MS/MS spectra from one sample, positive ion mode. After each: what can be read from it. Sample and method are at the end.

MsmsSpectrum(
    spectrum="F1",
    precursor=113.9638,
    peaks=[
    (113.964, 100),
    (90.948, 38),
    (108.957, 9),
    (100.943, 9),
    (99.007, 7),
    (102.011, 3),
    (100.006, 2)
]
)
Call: Reads as inorganic or metal-containing ion. (p = 0.80). Observed at 14.8 min.

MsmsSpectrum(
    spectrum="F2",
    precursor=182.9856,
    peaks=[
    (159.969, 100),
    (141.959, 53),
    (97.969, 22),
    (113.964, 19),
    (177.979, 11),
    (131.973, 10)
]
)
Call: Reads as inorganic or metal-containing ion. (p = 0.80). Observed at 14.8 min.

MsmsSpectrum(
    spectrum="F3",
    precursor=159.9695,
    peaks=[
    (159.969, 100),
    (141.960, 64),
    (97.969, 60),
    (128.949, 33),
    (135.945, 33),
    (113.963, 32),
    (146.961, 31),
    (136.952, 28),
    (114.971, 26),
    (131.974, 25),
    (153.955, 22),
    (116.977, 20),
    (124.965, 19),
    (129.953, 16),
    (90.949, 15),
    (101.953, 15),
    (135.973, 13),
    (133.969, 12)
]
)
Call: Best ion formula, uncertain: C4H2NO4S+. Observed at 14.8 min.

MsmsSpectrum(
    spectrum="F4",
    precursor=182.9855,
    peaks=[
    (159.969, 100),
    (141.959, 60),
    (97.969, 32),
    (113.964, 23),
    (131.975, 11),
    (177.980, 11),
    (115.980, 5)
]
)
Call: Reads as inorganic or metal-containing ion. (p = 0.80). Observed at 14.8 min.

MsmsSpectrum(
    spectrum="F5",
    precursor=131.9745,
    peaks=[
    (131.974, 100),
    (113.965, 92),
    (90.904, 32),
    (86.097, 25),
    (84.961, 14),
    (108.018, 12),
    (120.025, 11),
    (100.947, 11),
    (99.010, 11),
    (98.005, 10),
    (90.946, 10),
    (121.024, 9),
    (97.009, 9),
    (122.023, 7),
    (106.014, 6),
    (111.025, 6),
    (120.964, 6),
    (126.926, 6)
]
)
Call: Probably not a sample metabolite as such: iron adduct ion, FeC2H6NO2+. A better scan would help confirm this. (p = 0.85). Observed at 14.8 min.

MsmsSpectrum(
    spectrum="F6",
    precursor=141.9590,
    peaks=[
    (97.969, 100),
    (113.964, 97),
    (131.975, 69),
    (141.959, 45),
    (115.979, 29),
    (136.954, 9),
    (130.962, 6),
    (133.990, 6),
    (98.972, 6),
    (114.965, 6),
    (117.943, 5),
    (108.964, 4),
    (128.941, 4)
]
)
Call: Reads as inorganic or metal-containing ion. (p = 0.80). Observed at 14.8 min.

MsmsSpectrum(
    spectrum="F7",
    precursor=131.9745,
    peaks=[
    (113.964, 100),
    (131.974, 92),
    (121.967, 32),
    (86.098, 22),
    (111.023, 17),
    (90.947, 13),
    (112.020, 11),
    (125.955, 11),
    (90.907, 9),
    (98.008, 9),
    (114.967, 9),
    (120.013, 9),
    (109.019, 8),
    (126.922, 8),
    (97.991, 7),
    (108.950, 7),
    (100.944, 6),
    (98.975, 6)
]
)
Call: Reads as inorganic or metal-containing ion. (p = 0.80). Observed at 14.8 min.

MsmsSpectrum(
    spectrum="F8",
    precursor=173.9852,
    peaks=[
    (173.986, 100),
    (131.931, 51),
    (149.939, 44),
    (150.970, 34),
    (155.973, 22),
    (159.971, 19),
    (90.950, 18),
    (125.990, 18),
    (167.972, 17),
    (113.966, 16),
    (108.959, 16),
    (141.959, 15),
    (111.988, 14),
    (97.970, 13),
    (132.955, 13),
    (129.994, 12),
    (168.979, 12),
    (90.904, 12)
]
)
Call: Best ion formula, uncertain: C5H4NO4S+. Much of the strong signal is not assigned to this ion. Observed at 14.8 min.

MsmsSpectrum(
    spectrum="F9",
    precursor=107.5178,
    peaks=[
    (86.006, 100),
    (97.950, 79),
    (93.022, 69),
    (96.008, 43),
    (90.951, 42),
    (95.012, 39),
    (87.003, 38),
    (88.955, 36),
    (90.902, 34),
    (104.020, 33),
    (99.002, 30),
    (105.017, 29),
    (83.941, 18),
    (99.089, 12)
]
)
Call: No confident match or formula. Observed at 14.8 min.

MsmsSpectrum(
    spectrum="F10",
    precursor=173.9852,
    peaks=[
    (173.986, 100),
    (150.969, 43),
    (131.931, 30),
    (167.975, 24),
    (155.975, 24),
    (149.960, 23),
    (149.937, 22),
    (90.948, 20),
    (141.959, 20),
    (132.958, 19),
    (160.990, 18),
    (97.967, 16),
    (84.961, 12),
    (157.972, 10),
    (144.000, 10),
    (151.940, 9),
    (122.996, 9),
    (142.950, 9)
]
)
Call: Best ion formula, uncertain: C5H4NO4S+. A better scan would help confirm this. Much of the strong signal is not assigned to this ion. Observed at 14.9 min.

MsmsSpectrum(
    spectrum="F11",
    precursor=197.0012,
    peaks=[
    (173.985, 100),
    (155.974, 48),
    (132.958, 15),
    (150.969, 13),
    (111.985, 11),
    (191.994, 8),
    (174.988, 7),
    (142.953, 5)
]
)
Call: Reads as inorganic or metal-containing ion. (p = 0.80). Observed at 14.9 min.

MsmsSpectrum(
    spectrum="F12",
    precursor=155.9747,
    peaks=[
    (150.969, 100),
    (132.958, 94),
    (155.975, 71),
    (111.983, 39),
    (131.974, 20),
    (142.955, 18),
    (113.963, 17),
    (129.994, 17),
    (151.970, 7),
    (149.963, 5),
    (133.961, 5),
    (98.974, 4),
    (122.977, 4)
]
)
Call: Reads as inorganic or metal-containing ion. (p = 0.80). Observed at 14.9 min.

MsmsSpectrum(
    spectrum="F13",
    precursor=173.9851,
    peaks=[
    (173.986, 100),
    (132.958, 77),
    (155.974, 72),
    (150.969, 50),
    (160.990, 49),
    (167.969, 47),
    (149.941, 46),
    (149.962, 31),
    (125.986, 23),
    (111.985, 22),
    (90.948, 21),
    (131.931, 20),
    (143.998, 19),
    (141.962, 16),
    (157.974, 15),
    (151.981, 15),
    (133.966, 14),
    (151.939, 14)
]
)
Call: Best ion formula, uncertain: C5H4NO4S+. Much of the strong signal is not assigned to this ion. Observed at 14.9 min.

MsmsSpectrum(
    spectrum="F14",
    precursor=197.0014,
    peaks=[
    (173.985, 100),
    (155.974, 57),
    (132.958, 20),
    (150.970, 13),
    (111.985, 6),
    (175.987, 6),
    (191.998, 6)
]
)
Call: Reads as inorganic or metal-containing ion. (p = 0.80). Observed at 14.9 min.

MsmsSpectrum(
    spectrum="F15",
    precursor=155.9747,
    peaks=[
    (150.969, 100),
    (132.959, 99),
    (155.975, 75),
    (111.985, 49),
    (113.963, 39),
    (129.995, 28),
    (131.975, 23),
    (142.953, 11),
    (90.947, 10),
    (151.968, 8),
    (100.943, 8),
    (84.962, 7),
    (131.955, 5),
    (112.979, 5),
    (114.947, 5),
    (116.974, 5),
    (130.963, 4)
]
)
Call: Reads as inorganic or metal-containing ion. (p = 0.80). Observed at 14.9 min.

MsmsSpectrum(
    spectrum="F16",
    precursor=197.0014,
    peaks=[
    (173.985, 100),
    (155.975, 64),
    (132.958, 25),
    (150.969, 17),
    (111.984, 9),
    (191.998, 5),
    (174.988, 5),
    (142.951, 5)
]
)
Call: Reads as inorganic or metal-containing ion. (p = 0.80). Observed at 14.9 min.

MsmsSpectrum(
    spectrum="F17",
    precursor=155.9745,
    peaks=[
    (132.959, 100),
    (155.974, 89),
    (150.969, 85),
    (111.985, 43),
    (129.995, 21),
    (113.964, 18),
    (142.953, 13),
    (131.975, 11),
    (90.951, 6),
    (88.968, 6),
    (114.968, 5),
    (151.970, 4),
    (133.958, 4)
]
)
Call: Reads as inorganic or metal-containing ion. (p = 0.80). Observed at 14.9 min.

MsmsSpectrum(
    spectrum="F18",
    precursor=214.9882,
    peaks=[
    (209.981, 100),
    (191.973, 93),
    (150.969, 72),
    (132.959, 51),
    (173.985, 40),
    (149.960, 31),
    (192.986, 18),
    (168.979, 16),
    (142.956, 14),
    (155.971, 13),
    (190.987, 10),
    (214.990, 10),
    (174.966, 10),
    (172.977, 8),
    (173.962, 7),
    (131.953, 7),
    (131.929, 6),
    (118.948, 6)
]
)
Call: Reads as inorganic or metal-containing ion. (p = 0.80). Observed at 14.9 min.

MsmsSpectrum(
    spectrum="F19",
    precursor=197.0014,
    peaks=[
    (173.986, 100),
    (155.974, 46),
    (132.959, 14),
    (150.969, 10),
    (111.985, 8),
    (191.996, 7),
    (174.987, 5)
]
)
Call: Reads as inorganic or metal-containing ion. (p = 0.80). Observed at 14.9 min.

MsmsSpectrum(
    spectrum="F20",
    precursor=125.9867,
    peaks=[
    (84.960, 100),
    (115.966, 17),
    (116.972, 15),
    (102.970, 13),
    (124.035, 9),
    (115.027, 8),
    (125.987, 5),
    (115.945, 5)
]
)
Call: Reads as inorganic or metal-containing ion. (p = 0.80). Observed at 14.9 min.

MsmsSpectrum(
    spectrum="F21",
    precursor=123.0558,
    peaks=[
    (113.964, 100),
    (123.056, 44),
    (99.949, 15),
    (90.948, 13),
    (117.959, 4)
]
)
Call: Best ion formula, uncertain: C6H7N2O+. Much of the strong signal is not assigned to this ion. Observed at 14.9 min.

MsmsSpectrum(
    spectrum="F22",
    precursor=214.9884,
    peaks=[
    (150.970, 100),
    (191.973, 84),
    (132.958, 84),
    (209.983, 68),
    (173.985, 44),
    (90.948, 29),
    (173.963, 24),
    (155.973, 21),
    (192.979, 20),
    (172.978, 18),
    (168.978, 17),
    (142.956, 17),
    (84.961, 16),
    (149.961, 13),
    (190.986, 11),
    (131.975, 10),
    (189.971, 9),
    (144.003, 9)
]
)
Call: Reads as inorganic or metal-containing ion. (p = 0.80). Observed at 15.0 min.

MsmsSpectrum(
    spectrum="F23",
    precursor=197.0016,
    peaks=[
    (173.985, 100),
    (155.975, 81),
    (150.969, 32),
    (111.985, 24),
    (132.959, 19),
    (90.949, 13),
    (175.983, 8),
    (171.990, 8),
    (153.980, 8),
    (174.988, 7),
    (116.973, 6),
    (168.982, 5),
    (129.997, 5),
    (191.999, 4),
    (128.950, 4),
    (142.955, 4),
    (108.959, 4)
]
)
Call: Reads as inorganic or metal-containing ion. (p = 0.80). Observed at 15.0 min.

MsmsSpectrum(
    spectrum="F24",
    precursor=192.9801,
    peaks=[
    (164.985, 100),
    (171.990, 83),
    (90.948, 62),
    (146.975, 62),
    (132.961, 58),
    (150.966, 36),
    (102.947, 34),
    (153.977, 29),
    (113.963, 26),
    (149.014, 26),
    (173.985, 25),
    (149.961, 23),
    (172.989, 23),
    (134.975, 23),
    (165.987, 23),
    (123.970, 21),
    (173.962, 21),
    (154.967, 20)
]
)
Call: Reads as inorganic or metal-containing ion. A better scan would help confirm this. (p = 0.76). Observed at 15.0 min.

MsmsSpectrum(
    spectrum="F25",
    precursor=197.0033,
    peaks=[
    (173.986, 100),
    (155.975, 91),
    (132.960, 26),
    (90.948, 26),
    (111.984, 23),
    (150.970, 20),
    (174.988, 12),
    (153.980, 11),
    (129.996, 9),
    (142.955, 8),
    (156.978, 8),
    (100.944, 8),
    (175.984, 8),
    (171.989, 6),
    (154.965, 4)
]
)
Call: Reads as inorganic or metal-containing ion. (p = 0.80). Observed at 15.0 min.

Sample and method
Mass spectrometer: maXis
Run type: blank
Title: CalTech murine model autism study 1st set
